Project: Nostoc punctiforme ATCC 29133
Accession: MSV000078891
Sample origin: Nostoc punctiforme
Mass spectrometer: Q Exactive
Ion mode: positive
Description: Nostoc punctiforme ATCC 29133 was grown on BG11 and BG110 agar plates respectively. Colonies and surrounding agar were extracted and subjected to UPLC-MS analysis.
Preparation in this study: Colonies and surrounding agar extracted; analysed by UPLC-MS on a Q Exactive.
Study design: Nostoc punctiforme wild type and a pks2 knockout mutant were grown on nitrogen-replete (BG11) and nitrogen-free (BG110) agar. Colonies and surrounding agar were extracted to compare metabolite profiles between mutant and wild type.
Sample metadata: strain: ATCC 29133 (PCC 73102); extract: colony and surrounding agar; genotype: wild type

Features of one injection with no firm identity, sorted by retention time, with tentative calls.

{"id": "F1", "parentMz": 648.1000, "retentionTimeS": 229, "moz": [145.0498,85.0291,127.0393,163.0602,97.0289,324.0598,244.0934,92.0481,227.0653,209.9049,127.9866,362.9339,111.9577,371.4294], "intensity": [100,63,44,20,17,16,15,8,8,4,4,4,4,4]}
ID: Low-mass fragments fit 97.0289 C5H5O2+, 85.0291 C4H5O2+.

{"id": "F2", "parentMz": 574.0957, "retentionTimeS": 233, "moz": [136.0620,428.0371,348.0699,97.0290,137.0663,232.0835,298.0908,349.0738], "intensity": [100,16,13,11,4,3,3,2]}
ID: Likely formula C16H25N5O14P2 ([M+H]+, ion C16H26N5O14P2+). Likely class: Purine nucleotides.
Chance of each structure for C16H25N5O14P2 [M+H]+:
  CC1OC(OP(=O)(O)OP(=O)(O)OCC2OC(n3cnc4c(N)ncnc43)C(O)C2O)C(O)C(O)C1O, p=17%
  CC(OP(=O)(OCC1OC(n2cnc3c(N)ncnc32)C(O)C1O)OP(=O)(O)O)C(O)C(O)C(O)C=O, p=4%
  none of these, p=79%
Annotated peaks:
  97.0290 = C5H5O2+

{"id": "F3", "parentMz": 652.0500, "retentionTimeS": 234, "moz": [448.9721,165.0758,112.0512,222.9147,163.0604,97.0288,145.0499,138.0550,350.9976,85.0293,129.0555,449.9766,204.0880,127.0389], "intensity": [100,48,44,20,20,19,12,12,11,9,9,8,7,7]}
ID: Losses from the precursor: C8H13NO5 to 448.9721. Low-mass fragments fit 129.0555 C6H9O3+, 85.0293 C4H5O2+.

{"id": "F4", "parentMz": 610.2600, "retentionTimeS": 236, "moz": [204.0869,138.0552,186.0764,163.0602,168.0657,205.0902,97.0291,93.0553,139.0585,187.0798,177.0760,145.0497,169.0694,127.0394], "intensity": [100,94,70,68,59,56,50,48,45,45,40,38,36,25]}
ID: Low-mass fragments fit 97.0291 C5H5O2+, 93.0553 C3H9O3+.

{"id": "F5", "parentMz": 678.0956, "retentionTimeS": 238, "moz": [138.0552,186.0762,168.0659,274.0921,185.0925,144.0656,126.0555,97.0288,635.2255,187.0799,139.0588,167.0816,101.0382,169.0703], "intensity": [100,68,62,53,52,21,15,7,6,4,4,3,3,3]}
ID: Tentatively UDP-N-acetyl-3-(1-carboxyvinyl)-glucosamine, C=C(OC1C(O)C(CO)OC(OP(=O)(O)OP(=O)(O)OCC2OC(n3ccc(=O)[nH]c3=O)C(O)C2O)C1NC(C)=O)C(=O)O or a related isomer (C20H29N3O19P2, [M+H]+).
Chance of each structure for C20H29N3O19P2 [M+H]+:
  UDP-N-acetyl-3-(1-carboxyvinyl)-glucosamine, C=C(OC1C(O)C(CO)OC(OP(=O)(O)OP(=O)(O)OCC2OC(n3ccc(=O)[nH]c3=O)C(O)C2O)C1NC(C)=O)C(=O)O, p=28%
  none of these, p=72%
Annotated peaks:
  97.0288 = C5H5O2+
  126.0555 = C6H8NO2+
  138.0552 = C7H8NO2+
  144.0656 = C6H10NO3+
  168.0659 = C8H10NO3+
  185.0925 = C8H13N2O3+
  186.0762 = C8H12NO4+

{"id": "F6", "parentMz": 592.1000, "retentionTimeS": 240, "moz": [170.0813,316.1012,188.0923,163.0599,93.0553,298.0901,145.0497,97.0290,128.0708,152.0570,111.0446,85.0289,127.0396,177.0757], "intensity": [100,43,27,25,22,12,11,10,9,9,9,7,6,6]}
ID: Low-mass fragments fit 127.0396 C6H7O3+, 111.0446 C6H7O2+, 97.0290 C5H5O2+, 93.0553 C3H9O3+, 85.0289 C4H5O2+.

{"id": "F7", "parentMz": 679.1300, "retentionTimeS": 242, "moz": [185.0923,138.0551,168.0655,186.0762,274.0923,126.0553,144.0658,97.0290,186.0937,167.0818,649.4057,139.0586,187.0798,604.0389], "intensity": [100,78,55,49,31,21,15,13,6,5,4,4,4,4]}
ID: Low-mass fragments fit 144.0658 C6H10NO3+, 97.0290 C5H5O2+.

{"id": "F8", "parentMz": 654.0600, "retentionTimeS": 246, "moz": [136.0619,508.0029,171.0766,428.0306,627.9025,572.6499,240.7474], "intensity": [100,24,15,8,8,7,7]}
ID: Likely formula C16H26N5O17P3 ([M+H]+, ion C16H27N5O17P3+). Likely class: Purine nucleotides.
Chance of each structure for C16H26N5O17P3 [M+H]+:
  COC1OC(COP(=O)(O)OP(=O)(O)OCC2OC(n3cnc4c(N)ncnc43)C(OP(=O)(O)O)C2O)C(O)C1O (in silico), p=9%
  CC1OC(OP(=O)(O)OP(=O)(O)OCC2OC(n3cnc4c(N)ncnc43)C(O)C2OP(=O)(O)O)C(O)C(O)C1O (in silico), p=5%
  CC1OC(OP(=O)(O)OP(=O)(O)OCC2OC(n3cnc4c(N)ncnc43)C(OP(=O)(O)O)C2O)C(O)C(O)C1O (in silico), p=5%
  none of these, p=81%
Annotated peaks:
  171.0766 = C7H11N2O3+

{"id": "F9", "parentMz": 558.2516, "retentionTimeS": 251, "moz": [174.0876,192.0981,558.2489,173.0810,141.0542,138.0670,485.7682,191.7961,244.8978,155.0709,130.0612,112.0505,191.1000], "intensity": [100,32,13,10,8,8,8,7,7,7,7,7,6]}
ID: Low-mass fragments fit 174.0876 C6H12N3O3+, 112.0505 C4H6N3O+. Ranked ion formulas (unconfirmed): C21H40N3O14+ (score 0.30, explains 75%).

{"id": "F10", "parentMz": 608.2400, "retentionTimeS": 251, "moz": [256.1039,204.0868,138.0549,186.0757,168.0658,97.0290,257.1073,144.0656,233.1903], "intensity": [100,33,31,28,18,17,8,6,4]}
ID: Low-mass fragments fit 144.0656 C6H10NO3+, 97.0290 C5H5O2+.

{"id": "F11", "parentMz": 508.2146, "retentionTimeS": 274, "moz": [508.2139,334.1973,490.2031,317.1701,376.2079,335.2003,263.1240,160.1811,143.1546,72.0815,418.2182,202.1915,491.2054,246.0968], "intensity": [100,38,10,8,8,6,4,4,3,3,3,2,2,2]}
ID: Likely formula C20H33N3O12 ([M+H]+, ion C20H34N3O12+).
Chance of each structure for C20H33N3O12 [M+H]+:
  O=C(O)CC(O)(CC(=O)NCCCCNCCCCNC(=O)CC(O)(CC(=O)O)C(=O)O)C(=O)O (in silico), p=15%
  none of these, p=85%
Annotated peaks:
  72.0815 = C4H10N+
  143.1546 = C8H19N2+
  160.1811 = C8H22N3+
  202.1915 = C10H24N3O+
  263.1240 = C10H19N2O6+
  334.1973 = C14H28N3O6+ (loss of C6H6O6)
  376.2079 = C16H30N3O7+ (loss of C4H4O5)
  490.2031 = C20H32N3O11+ (loss of H2O)
  508.2139 = C20H34N3O12+ (precursor)

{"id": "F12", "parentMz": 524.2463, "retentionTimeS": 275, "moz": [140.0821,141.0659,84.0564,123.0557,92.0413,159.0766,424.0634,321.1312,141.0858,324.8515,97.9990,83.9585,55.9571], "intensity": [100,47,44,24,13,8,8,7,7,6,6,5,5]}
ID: Low-mass fragments fit 159.0766 C6H11N2O3+, 141.0659 C6H9N2O2+, 140.0821 C6H10N3O+. Ranked ion formulas (unconfirmed): C21H38N3O12+ (score 0.09, explains 70%).

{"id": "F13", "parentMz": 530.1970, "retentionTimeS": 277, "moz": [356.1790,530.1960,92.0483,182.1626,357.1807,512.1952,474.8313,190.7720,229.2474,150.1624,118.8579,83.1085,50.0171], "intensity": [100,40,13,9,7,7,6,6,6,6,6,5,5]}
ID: Ion formula probably C20H33N3NaO12+. This ion alone may not settle the call.
Annotated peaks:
  92.0483 = C4H7NNa+
  356.1790 = C14H27N3NaO6+ (loss of C6H6O6)
  530.1960 = C20H33N3NaO12+ (precursor)

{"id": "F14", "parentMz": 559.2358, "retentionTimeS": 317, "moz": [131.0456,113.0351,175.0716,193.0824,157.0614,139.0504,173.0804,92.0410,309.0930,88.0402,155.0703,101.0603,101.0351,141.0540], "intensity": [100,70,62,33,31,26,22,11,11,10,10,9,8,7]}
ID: Low-mass fragments fit 157.0614 C6H9N2O3+, 139.0504 C6H7N2O2+, 113.0351 C4H5N2O2+, 101.0603 C5H9O2+, 101.0351 C3H5N2O2+, 88.0402 C3H6NO2+.

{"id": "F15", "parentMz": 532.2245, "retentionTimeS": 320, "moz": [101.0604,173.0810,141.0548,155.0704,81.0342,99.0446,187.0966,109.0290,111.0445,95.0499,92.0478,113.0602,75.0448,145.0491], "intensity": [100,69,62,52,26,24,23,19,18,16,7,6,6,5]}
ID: Low-mass fragments fit 113.0602 C6H9O2+, 109.0290 C6H5O2+, 101.0604 C5H9O2+, 99.0446 C5H7O2+, 95.0499 C6H7O+, 81.0342 C5H5O+, 75.0448 C3H7O2+.
